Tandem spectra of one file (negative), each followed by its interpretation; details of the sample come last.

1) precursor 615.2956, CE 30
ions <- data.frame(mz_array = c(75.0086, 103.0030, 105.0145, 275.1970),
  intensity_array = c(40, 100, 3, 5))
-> Fragments with one fitting formula: 103.0030 C3H3O4-, 75.0086 C2H3O3-. No formula scored well. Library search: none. RT = 88 s

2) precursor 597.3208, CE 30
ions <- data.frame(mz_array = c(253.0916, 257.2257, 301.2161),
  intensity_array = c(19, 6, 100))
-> Ranked ion formulas (unconfirmed): C26H49N2O13-, score 0.11. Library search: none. RT = 87 s

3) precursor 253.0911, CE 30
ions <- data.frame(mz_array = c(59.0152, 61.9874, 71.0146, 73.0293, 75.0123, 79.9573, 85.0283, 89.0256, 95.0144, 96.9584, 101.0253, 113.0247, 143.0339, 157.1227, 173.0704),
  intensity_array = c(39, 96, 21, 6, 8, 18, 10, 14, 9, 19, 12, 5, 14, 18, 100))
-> Tentative composition C9H17O8-. This spectrum alone may not be enough to confirm it. Much of the strong signal is not assigned to this ion. The spectrum may be mixed. RT = 86 s

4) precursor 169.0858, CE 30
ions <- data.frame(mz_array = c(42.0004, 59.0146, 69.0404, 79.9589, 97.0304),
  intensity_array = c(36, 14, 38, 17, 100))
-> Likely formula C9H14O3 ([M-H]-, ion C9H13O3-). A better scan would help confirm this. Estimated probability 0.92. RT = 86 s.
Chance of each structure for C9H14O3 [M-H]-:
- O=C(O)CCC1CCCCC1=O (0.09)
- ethyl 2-oxocyclohexane-1-carboxylate, CCOC(=O)C1CCCCC1=O (0.03)
- something else (0.88)
Peak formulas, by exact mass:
- 59.0146 C2H3O2-
- 97.0304 C5H5O2- (loss of C4H8O)

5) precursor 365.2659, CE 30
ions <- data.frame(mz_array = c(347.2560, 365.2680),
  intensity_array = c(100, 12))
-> Tentative composition C22H37O4-. Another ion of the same compound would help confirm this. Estimated probability 0.80. RT = 88 s.
Peak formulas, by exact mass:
- 347.2560 C22H35O3- (loss of H2O)
- 365.2680 C22H37O4- (precursor)

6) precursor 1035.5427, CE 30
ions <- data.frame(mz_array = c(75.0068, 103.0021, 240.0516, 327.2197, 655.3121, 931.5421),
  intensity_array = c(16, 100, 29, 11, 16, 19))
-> Fragments with one fitting formula: 103.0021 C3H3O4-, 75.0068 C2H3O3-. No formula scored well. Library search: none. RT = 87 s

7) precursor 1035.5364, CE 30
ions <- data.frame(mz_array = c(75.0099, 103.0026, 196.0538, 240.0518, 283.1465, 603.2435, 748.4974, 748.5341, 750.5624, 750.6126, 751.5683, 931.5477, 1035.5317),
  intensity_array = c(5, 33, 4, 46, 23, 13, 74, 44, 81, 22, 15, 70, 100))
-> Fragments with one fitting formula: 103.0026 C3H3O4-, 75.0099 C2H3O3-. No formula scored well. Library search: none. The spectrum may be mixed. RT = 86 s

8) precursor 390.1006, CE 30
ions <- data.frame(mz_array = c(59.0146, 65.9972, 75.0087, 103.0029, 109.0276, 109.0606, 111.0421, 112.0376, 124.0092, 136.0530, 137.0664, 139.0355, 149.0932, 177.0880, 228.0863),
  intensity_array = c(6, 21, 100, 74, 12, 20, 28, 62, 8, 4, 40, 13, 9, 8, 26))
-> Precursor loses C12H20O10 to 65.9972. Fragments with one fitting formula: 103.0029 C3H3O4-, 75.0087 C2H3O3-, 59.0146 C2H3O2-. No formula scored well. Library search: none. RT = 88 s

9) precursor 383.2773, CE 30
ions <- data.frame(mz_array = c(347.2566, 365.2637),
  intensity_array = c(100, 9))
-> Likely formula C22H40O5 ([M-H]-, ion C22H39O5-). Estimated probability 0.86. RT = 88 s.
Chance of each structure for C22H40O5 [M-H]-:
- CCCCC(C)CC(O)CCC1C(O)CC(=O)C1CCCCCCC(=O)O (in silico) (0.07)
- CCCCC(C)(O)CC=CC1C(O)CC(=O)C1CCCCCCC(O)CO (0.03)
- CCCCC(C)(C)C(O)CCC1C(O)CC(=O)C1CCCCCCC(=O)O (in silico) (0.03)
- something else (0.87)
Peak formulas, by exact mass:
- 347.2566 C22H35O3- (loss of 2 H2O)

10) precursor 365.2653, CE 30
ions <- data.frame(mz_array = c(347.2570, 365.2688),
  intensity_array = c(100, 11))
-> Tentative composition C22H37O4-. Another ion of the same compound would help confirm this. Estimated probability 0.78. RT = 89 s.
Peak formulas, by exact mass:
- 347.2570 C22H35O3- (loss of H2O)
- 365.2688 C22H37O4- (precursor)

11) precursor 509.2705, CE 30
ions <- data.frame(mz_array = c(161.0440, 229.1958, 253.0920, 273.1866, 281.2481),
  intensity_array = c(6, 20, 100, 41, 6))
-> Probably MGMG 18:5, C27H42O9, as [M-H]-. Estimated probability 0.80. RT = 86 s.
Peak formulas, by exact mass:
- 161.0440 C6H9O5-
- 229.1958 C17H25-
- 253.0920 C9H17O8-
- 273.1866 C18H25O2-
- 281.2481 C18H33O2-

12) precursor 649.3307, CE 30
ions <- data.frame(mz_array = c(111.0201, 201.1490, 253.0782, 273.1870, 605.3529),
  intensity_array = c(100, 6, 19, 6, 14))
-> Ranked ion formulas (unconfirmed): C31H54O12P-, score 0.54; C38H50O7P-, score 0.10. The first would be C31H55O12P as [M-H]-. Under C31H54O12P-: assigned ions: 273.1870 C18H25O2-, 201.1490 C11H21O3-, 111.0201 C2H8O3P-. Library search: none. RT = 85 s

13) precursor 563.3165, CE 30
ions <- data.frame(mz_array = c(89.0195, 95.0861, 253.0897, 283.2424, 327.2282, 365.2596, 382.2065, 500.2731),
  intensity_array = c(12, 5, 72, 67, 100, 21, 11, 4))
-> Tentative composition C31H47O9-. A better scan would help confirm this. Estimated probability 0.74. RT = 88 s.
Peak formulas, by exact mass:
- 95.0861 C7H11-
- 253.0897 C9H17O8-
- 283.2424 C21H31-
- 327.2282 C22H31O2-

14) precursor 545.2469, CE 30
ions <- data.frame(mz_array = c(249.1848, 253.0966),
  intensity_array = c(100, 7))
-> A weak lead: MGMG 18:5, C27H42O9, [M+Cl]-. Another ion of the same compound would help confirm this. Estimated probability 0.69. RT = 88 s.
Peak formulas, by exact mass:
- 249.1848 C16H25O2-
- 253.0966 C14H18ClO2-

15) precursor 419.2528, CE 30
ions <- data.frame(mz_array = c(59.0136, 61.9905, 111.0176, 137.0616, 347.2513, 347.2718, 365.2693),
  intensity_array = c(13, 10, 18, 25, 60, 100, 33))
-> Tentative composition C22H40ClO5-. Another ion of the same compound would help confirm this. Estimated probability 0.81. RT = 87 s.
Peak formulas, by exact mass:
- 59.0136 C2H3O2-
- 137.0616 C8H9O2-
- 347.2718 C20H40ClO2- (loss of C2O3)
- 365.2693 C22H37O4- (loss of H3ClO)

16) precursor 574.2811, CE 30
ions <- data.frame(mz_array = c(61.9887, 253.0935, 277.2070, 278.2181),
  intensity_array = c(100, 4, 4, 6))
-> Tentative composition C25H50ClNO9P-. Another ion of the same compound would help confirm this. Estimated probability 0.63. RT = 85 s

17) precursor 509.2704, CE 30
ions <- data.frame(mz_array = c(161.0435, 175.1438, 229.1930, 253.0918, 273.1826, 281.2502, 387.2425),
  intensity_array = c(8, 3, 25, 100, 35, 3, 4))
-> Probably MGMG 18:5, C27H42O9, as [M-H]-. Estimated probability 0.80. RT = 89 s.
Peak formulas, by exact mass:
- 161.0435 C6H9O5-
- 229.1930 C17H25-
- 253.0918 C9H17O8-
- 273.1826 C18H25O2-

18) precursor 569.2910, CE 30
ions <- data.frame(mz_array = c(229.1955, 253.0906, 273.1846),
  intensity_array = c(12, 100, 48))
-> A weak lead: MGMG 18:5, C27H42O9, [M+CH3COO]-. Estimated probability 0.57. RT = 87 s.
Peak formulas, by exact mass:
- 229.1955 C17H25-
- 253.0906 C9H17O8-
- 273.1846 C18H25O2-

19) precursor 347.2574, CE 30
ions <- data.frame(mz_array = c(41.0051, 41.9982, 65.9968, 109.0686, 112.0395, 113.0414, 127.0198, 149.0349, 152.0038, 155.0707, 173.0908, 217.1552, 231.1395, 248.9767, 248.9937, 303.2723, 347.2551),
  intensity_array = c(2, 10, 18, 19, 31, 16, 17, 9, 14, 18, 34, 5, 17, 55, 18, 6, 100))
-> Tentative composition C22H35O3-. A better scan would help confirm this. Much of the strong signal is not assigned to this ion. RT = 87 s

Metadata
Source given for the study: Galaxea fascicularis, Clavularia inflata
MS platform: ABI Sciex 6600 TripleTOF
Method: HILIC, negative mode
Material: whole coral holobiont
Treatment: control (27 °C)
Time: 72 h
This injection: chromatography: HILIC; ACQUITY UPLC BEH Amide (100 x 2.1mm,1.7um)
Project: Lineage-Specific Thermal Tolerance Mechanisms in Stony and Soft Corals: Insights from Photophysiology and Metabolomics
